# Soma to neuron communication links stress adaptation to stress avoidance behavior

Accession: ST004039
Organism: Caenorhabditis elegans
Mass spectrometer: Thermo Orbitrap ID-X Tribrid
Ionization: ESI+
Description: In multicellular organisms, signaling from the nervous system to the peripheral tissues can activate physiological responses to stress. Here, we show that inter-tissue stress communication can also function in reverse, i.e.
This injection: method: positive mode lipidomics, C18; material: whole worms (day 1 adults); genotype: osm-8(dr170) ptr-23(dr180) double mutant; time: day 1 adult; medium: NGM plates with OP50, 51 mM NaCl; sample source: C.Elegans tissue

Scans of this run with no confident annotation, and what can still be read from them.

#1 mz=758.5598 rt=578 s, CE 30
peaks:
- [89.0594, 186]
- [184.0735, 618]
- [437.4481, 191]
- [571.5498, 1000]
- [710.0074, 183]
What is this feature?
Best ion formula, uncertain: C42H79NO8P+. The selected precursor is its M+2 isotope peak.

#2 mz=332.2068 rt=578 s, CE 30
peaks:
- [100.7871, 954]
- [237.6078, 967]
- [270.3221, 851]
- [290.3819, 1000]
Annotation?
Ion formula C16H30NO6+; adduct and structure open. This scan alone may not settle the call. Some main peaks are unassigned, so the spectrum may be mixed. The spectrum may be mixed.

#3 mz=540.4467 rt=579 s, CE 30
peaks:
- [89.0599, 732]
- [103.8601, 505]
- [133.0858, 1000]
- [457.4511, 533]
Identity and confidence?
Likely formula C28H58O8 ([M+NH4]+, ion C28H62NO8+).
Possible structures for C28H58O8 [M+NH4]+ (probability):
  CCCCCCCCCCCCCCOCCOCCOCCOCCOCCOCCOCCO (26%)
  CCCCCCCCOCC(O)COCCOCCOCCOCC(O)COCCCCCCCC (3%)
  CCCCCCCCOCCOCCOCCOCCOCCOCCOCCOCCCCCC (3%)
  CCCCCCCOCCOCCOCCOCCOCCOCCOCCOCCCCCCC (3%)
  other (65%)

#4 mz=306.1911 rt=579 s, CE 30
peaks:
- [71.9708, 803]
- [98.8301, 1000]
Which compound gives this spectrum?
Best ion formula, uncertain: C14H28NO6+. This scan alone may not settle the call. Some main peaks are unassigned, so the spectrum may be mixed.

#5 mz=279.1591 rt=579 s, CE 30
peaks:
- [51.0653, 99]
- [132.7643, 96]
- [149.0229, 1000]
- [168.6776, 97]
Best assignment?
Likely formula C16H22O4 ([M+H]+, ion C16H23O4+). Class: Benzene and substituted derivatives. This scan alone may not settle the call.
Peak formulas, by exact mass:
  m/z 149.0229 C8H5O3+
Possible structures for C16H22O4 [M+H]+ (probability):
  Dibutyl phthalate, CCCCOC(=O)c1ccccc1C(=O)OCCCC (29%)
  Diisobutyl phthalate, CC(C)COC(=O)c1ccccc1C(=O)OCC(C)C (15%)
  other (56%)

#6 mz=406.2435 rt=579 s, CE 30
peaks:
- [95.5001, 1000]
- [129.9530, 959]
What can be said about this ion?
Best ion formula, uncertain: C19H36NO8+. This scan alone may not settle the call. Some main peaks are unassigned, so the spectrum may be mixed.

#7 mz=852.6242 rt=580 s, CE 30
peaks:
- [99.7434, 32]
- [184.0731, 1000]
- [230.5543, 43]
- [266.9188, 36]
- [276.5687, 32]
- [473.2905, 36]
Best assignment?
Best ion formula, uncertain: C47H87N3O8P+. This ion alone may not settle the call.
Peak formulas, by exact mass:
  m/z 184.0731 C5H15NO4P+

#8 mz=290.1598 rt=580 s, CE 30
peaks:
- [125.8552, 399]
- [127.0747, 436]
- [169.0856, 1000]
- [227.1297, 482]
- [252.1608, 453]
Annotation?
Ion formula C13H24NO6+; adduct and structure open. This scan alone may not settle the call.
Peak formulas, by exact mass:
  m/z 127.0747 C7H11O2+
  m/z 169.0856 C9H13O3+
